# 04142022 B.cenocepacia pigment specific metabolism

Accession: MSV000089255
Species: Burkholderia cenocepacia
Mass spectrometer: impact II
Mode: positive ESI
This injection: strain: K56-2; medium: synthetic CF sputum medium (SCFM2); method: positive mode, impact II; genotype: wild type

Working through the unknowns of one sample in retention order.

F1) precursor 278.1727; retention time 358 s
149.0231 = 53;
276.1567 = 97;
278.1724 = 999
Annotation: Tentative composition C14H25NNaO3+.

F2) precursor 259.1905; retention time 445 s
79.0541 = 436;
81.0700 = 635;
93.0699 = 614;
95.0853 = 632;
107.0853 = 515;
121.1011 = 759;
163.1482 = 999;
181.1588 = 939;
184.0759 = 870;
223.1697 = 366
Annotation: Mass differences fit 2 H2O to 223.1697. Small ions: 95.0853 C7H11+, 81.0700 C6H9+.

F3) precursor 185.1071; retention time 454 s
91.0545 = 81 <C7H7+ (C5H6N2 lost)>;
107.0601 = 60 <C6H7N2+ (C6H6 lost)>;
115.0539 = 142 <C9H7+ (C3H6N2 lost)>;
185.1075 = 999 <precursor>
Annotation: Ion C12H13N2+, likely [M+H]+ of C12H12N2; structure open. Confidence 0.85.

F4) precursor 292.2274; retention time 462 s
91.0548 = 353 <C7H7+>;
95.0855 = 243 <C7H11+>;
105.0699 = 257 <C8H9+>;
107.0858 = 229 <C8H11+>;
209.0783 = 999;
257.1906 = 248 <C18H25O+ (H2O + NH3 lost)>;
261.0992 = 249;
275.2028 = 305;
277.2167 = 335;
292.2275 = 358 <precursor>
Annotation: Ion formula C18H30NO2+; adduct and structure open. Confidence 0.93.

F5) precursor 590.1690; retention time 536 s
153.9953 = 334 <C6H4NO2S+>;
172.0066 = 250 <C6H6NO3S+>;
244.1074 = 80;
255.0582 = 114 <C14H11N2OS+>;
273.0690 = 999;
274.0736 = 157;
290.1153 = 105;
301.0650 = 230;
302.0679 = 51;
590.1708 = 119 <precursor>
Annotation: Tentative composition C29H28N5O7S+. Confidence 0.61.

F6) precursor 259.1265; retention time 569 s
91.0542 = 101 <C7H7+>;
92.0502 = 57 <C6H6N+>;
115.0539 = 102 <C9H7+>;
120.0686 = 83 <C7H8N2+•>;
133.0759 = 209 <C8H9N2+>;
134.0827 = 67;
198.1157 = 233 <C13H14N2+•>;
211.1232 = 695 <C14H15N2+ (CH4S lost)>;
212.1292 = 232;
259.1261 = 999 <precursor>
Annotation: Ion C15H19N2S+, likely [M+H]+ of C15H18N2S; structure open. Confidence 0.73.

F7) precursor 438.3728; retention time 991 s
186.0916 = 680 <C12H12NO+>;
187.0948 = 80;
326.3063 = 59;
438.3729 = 999 <precursor>
Annotation: Tentative composition C30H48NO+. Confidence 0.88.
Possible structures for C30H47NO [M+H]+ (probability): 2-[(Z)-icos-9-enyl]-1-methylquinolin-4-one, CCCCCCCCCCC=CCCCCCCCCc1cc(=O)c2ccccc2n1C (13%) | not listed (87%)
